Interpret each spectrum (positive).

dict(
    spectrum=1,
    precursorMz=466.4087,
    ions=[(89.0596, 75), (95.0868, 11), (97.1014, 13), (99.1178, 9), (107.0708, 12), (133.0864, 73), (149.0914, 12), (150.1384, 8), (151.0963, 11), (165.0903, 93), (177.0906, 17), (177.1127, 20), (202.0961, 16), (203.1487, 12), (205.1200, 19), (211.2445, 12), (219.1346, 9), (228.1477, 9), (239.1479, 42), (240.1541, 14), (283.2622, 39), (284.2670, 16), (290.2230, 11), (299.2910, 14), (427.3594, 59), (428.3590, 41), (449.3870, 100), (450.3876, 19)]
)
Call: Small ions: 151.0963 C6H15O4+, 149.0914 C5H13N2O3+, 97.1014 C7H13+, 89.0596 C4H9O2+. Often a marker: 89.0596 (polyethylene glycol unit); isomers are possible. No confident formula. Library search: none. It comes off at 6.0 min.

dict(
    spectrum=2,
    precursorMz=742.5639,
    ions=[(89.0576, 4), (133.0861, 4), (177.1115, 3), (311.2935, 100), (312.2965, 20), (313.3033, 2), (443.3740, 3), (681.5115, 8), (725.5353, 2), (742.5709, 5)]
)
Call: Tentatively CCCCCCCCCCCCCCCCCC(=O)OCCOCCOCCOCCOCCOCCOCCOCCOCCOCCO or a related isomer (C38H76O12, [M+NH4]+). It comes off at 6.3 min.
Peak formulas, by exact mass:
742.5709: C38H80NO12+ (precursor)
681.5115: C36H73O11+ loss of C2H7NO
311.2935: C20H39O2+
133.0861: C6H13O3+
Possible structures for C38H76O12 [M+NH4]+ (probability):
CCCCCCCCCCCCCCCCCC(=O)OCCOCCOCCOCCOCCOCCOCCOCCOCCOCCO, p=69%
something else, p=31%

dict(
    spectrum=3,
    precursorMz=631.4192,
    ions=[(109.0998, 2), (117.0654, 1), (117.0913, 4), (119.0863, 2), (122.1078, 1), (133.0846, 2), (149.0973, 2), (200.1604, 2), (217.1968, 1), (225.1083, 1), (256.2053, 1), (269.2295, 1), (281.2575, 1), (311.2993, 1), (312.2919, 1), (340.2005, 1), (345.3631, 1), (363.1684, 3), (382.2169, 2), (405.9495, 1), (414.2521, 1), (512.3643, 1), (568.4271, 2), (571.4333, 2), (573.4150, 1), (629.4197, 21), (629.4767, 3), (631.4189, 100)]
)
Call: Small ions: 117.0913 C6H13O2+, 117.0654 C4H9N2O2+. No confident formula. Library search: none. It comes off at 6.5 min.

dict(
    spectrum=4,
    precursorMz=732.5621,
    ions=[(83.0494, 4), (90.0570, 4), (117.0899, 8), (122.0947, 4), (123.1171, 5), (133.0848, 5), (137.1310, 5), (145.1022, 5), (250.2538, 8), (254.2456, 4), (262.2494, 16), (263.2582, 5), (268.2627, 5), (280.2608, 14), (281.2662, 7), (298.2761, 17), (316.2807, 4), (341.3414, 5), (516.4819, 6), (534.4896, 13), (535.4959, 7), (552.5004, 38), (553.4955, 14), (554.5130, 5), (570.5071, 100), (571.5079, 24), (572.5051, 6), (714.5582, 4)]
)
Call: Probably HexCer 34:1;O4, C40H77NO10, as [M+H]+. It comes off at 6.6 min.

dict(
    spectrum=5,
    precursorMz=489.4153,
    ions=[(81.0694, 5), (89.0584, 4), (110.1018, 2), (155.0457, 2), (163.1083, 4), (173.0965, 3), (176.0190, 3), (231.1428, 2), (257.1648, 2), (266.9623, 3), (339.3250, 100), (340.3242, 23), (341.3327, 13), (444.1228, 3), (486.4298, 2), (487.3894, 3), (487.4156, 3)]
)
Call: Small ions: 81.0694 C6H9+. Candidate ion formulas, none certain: C28H57O6+ (score 0.09, explains 26%). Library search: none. It comes off at 7.5 min.

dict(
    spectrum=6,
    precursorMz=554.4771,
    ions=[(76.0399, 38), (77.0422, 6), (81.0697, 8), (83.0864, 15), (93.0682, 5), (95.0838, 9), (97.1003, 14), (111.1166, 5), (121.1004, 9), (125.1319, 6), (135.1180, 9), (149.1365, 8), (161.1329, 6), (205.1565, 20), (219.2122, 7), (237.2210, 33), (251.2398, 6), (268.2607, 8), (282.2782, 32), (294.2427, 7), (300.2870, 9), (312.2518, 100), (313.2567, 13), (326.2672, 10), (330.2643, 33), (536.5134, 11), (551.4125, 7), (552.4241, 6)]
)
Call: Tentatively CC(C)CCCCCCCCCCCC(=O)OC(CCCCCCCCCCC(C)C)CC(=O)NCC(=O)O or a related isomer (C33H63NO5, [M+H]+). It comes off at 8.5 min.
Peak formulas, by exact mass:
330.2643: C18H36NO4+
312.2518: C18H34NO3+
294.2427: C18H32NO2+
282.2782: C18H36NO+
237.2210: C16H29O+
161.1329: C12H17+
125.1319: C9H17+
121.1004: C9H13+
111.1166: C8H15+
97.1003: C7H13+
81.0697: C6H9+
76.0399: C2H6NO2+
Possible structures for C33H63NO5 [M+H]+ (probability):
Topostin B-553, CCCCCCCCCCCCCC(CC(=O)NCC(=O)O)OC(=O)CCCCCCCCCCCC(C)C, p=17%
CC(C)CCCCCCCCCCCC(=O)OC(CCCCCCCCCCC(C)C)CC(=O)NCC(=O)O, p=14%
something else, p=69%

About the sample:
Source: Homo sapiens
Acquired on: maXis
Sample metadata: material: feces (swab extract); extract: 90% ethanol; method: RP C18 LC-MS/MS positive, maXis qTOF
Study: AMG 500 antibiotics 09222016
